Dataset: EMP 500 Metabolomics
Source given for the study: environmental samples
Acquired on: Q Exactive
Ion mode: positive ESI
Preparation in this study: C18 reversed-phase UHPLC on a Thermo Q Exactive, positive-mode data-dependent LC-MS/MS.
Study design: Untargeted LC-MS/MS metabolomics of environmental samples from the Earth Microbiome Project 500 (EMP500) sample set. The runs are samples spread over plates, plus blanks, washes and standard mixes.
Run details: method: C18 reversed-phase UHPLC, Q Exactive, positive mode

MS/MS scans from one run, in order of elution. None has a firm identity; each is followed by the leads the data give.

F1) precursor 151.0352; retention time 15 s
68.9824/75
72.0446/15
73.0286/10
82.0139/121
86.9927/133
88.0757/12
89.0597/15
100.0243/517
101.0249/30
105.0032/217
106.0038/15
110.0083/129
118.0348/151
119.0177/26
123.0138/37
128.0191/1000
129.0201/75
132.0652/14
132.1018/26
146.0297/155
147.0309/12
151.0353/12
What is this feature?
Likely magnesium adduct ion: MgC5H7N2O2+.

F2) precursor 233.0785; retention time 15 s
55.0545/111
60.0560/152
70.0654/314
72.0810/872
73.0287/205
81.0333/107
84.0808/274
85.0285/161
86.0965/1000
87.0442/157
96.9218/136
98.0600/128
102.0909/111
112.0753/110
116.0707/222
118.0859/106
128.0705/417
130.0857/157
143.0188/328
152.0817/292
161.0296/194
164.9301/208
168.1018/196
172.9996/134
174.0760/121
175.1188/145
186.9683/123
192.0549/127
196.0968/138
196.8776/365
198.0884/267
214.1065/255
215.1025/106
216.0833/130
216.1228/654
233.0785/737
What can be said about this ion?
Small ions: 152.0817 C7H10N3O+, 118.0859 C5H12NO2+, 116.0707 C5H10NO2+, 98.0600 C5H8NO+, 87.0442 C4H7O2+, 86.0965 C5H12N+, 85.0285 C4H5O2+, 84.0808 C5H10N+, 73.0287 C3H5O2+, 72.0810 C4H10N+, 70.0654 C4H8N+, 55.0545 C4H7+. Formula: undetermined. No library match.

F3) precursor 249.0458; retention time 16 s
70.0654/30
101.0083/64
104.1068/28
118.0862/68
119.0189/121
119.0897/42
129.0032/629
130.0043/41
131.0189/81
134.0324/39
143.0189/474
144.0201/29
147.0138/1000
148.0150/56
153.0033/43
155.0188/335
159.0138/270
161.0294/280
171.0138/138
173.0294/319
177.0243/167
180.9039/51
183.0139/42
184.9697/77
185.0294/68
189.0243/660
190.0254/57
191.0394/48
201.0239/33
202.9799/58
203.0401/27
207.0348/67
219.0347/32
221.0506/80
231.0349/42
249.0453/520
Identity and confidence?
Losses from the precursor: C2H4O2 to 189.0243. Formula: undetermined. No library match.

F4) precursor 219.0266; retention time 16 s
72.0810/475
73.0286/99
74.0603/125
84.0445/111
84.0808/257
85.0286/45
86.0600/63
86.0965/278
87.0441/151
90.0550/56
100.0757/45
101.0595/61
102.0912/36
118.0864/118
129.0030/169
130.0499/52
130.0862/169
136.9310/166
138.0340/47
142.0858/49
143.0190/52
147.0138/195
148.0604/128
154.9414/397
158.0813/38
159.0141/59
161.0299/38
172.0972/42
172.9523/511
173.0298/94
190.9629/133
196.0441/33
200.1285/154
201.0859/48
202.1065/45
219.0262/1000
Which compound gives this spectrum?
Small ions: 130.0499 C5H8NO3+, 90.0550 C3H8NO2+, 86.0600 C4H8NO+, 85.0286 C4H5O2+, 84.0445 C4H6NO+, 74.0603 C3H8NO+, 73.0286 C3H5O2+. Formula: undetermined. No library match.

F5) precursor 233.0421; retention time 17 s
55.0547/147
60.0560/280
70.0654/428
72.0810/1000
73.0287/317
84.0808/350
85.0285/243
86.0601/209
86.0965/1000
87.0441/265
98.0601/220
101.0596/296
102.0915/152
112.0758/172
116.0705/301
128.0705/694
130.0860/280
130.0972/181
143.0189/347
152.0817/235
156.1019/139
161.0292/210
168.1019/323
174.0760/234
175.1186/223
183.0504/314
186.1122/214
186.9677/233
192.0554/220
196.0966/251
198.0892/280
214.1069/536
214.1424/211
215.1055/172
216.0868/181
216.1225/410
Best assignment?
Small ions: 152.0817 C7H10N3O+, 116.0705 C5H10NO2+, 98.0601 C5H8NO+, 87.0441 C4H7O2+, 86.0601 C4H8NO+, 85.0285 C4H5O2+, 84.0808 C5H10N+, 73.0287 C3H5O2+, 72.0810 C4H10N+, 70.0654 C4H8N+, 55.0547 C4H7+. Formula: undetermined. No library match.

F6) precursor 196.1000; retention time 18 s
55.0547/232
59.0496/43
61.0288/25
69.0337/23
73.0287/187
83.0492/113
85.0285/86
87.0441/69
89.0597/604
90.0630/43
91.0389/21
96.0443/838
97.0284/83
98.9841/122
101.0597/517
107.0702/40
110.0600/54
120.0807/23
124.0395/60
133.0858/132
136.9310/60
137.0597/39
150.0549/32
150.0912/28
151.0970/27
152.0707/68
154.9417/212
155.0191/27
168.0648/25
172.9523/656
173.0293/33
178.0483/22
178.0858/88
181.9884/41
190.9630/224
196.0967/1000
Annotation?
Small ions: 133.0858 C6H13O3+, 89.0597 C4H9O2+, 59.0496 C3H7O+. Formula: undetermined. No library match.

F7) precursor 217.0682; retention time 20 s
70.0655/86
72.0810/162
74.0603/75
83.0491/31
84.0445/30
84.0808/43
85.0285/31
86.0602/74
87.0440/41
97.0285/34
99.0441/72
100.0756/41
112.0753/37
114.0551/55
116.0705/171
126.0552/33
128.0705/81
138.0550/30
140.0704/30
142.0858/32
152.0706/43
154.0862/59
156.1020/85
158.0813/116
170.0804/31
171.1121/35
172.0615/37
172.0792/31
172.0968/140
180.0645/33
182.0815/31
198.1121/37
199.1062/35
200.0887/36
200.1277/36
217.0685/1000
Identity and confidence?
Small ions: 152.0706 C8H10NO2+, 138.0550 C7H8NO2+, 126.0552 C6H8NO2+, 114.0551 C5H8NO2+, 87.0440 C4H7O2+, 86.0602 C4H8NO+, 84.0445 C4H6NO+, 74.0603 C3H8NO+, 70.0655 C4H8N+. Formula: undetermined. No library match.

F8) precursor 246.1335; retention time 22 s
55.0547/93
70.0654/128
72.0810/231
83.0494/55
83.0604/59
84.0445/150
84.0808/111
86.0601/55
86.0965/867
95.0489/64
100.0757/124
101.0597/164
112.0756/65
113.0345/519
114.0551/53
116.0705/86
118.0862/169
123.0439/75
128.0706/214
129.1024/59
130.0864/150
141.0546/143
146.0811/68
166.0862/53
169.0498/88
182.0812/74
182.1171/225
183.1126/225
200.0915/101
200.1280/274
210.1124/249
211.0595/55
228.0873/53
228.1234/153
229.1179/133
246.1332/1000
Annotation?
Ion formula probably C11H20NO5+. Likely class: Carboxylic acids and derivatives.
Fragment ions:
55.0547 C4H7+
70.0654 C4H8N+
72.0810 C4H10N+
83.0494 C5H7O+
84.0445 C4H6NO+
84.0808 C5H10N+
86.0601 C4H8NO+
86.0965 C5H12N+
95.0489 C6H7O+
100.0757 C5H10NO+
101.0597 C5H9O2+
112.0756 C6H10NO+
114.0551 C5H8NO2+
116.0705 C5H10NO2+
118.0862 C5H12NO2+
123.0439 C7H7O2+
128.0706 C6H10NO2+
130.0864 C6H12NO2+
141.0546 C7H9O3+
146.0811 C6H12NO3+
166.0862 C9H12NO2+
169.0498 C8H9O4+
182.0812 C9H12NO3+
182.1171 C10H16NO2+
200.0915 C9H14NO4+
200.1280 C10H18NO3+
210.1124 C11H16NO3+
228.1234 C11H18NO4+
246.1332 C11H20NO5+ precursor

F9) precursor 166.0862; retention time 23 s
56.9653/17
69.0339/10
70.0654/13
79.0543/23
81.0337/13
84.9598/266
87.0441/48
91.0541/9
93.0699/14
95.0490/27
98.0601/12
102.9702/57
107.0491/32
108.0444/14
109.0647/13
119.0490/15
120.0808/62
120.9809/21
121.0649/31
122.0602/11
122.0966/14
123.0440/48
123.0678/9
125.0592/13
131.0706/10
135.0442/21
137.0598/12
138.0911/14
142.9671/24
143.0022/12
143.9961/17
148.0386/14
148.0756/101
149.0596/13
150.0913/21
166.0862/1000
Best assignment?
The ion is C9H12NO2+.
Fragment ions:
70.0654 C4H8N+
79.0543 C6H7+
81.0337 C5H5O+
87.0441 C4H7O2+
93.0699 C7H9+
95.0490 C6H7O+
98.0601 C5H8NO+
107.0491 C7H7O+
108.0444 C6H6NO+
109.0647 C7H9O+
119.0490 C8H7O+
120.0808 C8H10N+
121.0649 C8H9O+
122.0602 C7H8NO+
122.0966 C8H12N+
123.0440 C7H7O2+
125.0592 C7H9O2+
135.0442 C8H7O2+
137.0598 C8H9O2+
138.0911 C8H12NO+
148.0756 C9H10NO+
149.0596 C9H9O2+
166.0862 C9H12NO2+ precursor

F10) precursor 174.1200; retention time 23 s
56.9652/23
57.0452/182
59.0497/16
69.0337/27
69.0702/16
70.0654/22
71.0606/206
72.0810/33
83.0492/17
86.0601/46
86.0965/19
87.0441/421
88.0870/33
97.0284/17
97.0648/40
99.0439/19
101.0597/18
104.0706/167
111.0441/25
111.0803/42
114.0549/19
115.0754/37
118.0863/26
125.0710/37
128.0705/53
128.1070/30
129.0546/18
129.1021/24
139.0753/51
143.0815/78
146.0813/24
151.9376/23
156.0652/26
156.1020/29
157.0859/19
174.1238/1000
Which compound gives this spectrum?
Formula: undetermined. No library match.

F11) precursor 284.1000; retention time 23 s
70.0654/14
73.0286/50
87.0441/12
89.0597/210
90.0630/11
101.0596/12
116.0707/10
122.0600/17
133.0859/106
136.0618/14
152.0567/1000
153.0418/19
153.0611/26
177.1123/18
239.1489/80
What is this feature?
[M+H]+ of C10H13N5O5; a weak lead is Guanosine, Nc1nc2c(ncn2C2OC(CO)C(O)C2O)c(=O)[nH]1 or something close to it.
Fragment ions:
73.0286 C3H5O2+
89.0597 C4H9O2+
152.0567 C5H6N5O+
Candidates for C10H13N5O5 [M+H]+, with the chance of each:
Guanosine, Nc1nc2c(ncn2C2OC(CO)C(O)C2O)c(=O)[nH]1 (0.08)
O=c1[nH]c(NC2OCC(O)C(O)C2O)nc2nc[nH]c12 (0.06)
Nc1nc2nc[nH]c2c(=O)n1C1OCC(O)C(O)C1O (0.05)
not listed (0.81)

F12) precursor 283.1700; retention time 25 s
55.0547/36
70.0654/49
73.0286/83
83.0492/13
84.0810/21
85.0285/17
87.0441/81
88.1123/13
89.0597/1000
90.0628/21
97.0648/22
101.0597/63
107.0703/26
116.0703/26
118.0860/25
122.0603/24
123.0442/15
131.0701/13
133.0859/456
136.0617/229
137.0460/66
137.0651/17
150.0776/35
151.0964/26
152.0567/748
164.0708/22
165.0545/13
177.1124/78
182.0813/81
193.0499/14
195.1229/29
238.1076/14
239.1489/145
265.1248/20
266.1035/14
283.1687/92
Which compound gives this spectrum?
Small ions: 136.0617 C5H6N5+, 133.0859 C6H13O3+, 101.0597 C5H9O2+, 89.0597 C4H9O2+, 87.0441 C4H7O2+, 73.0286 C3H5O2+. Formula: undetermined. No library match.

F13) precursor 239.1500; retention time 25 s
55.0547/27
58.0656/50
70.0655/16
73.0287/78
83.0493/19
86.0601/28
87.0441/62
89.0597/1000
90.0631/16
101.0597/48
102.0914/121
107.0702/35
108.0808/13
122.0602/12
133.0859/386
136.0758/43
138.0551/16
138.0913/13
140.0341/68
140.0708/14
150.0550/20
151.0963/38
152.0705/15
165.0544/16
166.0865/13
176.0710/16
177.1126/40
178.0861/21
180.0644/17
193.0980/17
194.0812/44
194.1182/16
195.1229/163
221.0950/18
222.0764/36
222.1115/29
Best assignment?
Likely pentaethylene glycol, OCCOCCOCCOCCOCCO (C10H22O6, [M+H]+). Likely class: Organooxygen compounds.
Fragment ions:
73.0287 C3H5O2+
87.0441 C4H7O2+
89.0597 C4H9O2+
101.0597 C5H9O2+
133.0859 C6H13O3+
195.1229 C8H19O5+
Candidates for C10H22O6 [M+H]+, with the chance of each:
pentaethylene glycol, OCCOCCOCCOCCOCCO (0.76)
not listed (0.24)

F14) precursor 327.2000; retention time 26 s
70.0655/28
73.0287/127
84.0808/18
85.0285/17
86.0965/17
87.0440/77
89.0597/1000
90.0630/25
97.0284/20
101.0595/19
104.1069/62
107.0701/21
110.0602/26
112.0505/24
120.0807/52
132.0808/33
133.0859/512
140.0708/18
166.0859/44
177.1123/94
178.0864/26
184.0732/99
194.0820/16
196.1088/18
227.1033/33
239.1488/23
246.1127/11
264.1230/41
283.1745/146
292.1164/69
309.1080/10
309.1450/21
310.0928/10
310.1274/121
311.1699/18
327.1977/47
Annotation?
Likely heptaethylene glycol, OCCOCCOCCOCCOCCOCCOCCO (C14H30O8, [M+H]+). Likely class: Organooxygen compounds.
Fragment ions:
73.0287 C3H5O2+
87.0440 C4H7O2+
89.0597 C4H9O2+
133.0859 C6H13O3+
177.1123 C8H17O4+
283.1745 C12H27O7+
327.1977 C14H31O8+ precursor
Candidates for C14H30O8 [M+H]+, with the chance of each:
heptaethylene glycol, OCCOCCOCCOCCOCCOCCOCCO (0.71)
not listed (0.29)

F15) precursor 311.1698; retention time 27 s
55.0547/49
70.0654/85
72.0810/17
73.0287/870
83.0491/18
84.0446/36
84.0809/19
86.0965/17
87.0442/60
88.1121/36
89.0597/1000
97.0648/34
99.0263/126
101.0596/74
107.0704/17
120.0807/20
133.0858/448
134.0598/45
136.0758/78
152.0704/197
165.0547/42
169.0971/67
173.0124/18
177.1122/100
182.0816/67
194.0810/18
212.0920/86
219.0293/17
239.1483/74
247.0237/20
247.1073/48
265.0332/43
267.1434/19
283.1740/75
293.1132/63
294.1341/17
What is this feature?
Tentatively O=COCCOCCOCCOCCOCCOCCO (C13H26O8, [M+H]+).
Fragment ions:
55.0547 C4H7+
73.0287 C3H5O2+
87.0442 C4H7O2+
89.0597 C4H9O2+
101.0596 C5H9O2+
133.0858 C6H13O3+
165.0547 C9H9O3+
177.1122 C8H17O4+
239.1483 C10H23O6+
283.1740 C12H27O7+
Candidates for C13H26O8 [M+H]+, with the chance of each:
O=COCCOCCOCCOCCOCCOCCO (0.51)
O=C(O)CCOCCOCCOCCOCCOCCO (0.05)
not listed (0.44)

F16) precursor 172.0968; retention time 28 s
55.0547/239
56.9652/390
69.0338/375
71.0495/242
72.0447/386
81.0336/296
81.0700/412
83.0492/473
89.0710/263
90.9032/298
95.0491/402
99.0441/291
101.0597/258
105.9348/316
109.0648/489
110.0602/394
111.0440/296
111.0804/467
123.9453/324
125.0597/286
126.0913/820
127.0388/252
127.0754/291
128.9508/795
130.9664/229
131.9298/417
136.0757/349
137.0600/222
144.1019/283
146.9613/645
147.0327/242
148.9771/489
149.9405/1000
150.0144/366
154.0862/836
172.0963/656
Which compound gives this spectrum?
The ion is C8H14NO3+.
Fragment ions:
55.0547 C4H7+
69.0338 C4H5O+
71.0495 C4H7O+
72.0447 C3H6NO+
81.0336 C5H5O+
81.0700 C6H9+
83.0492 C5H7O+
95.0491 C6H7O+
99.0441 C5H7O2+
101.0597 C5H9O2+
109.0648 C7H9O+
110.0602 C6H8NO+
111.0440 C6H7O2+
111.0804 C7H11O+
125.0597 C7H9O2+
126.0913 C7H12NO+
127.0388 C6H7O3+
127.0754 C7H11O2+
136.0757 C8H10NO+
137.0600 C8H9O2+
144.1019 C7H14NO2+
154.0862 C8H12NO2+
172.0963 C8H14NO3+ precursor
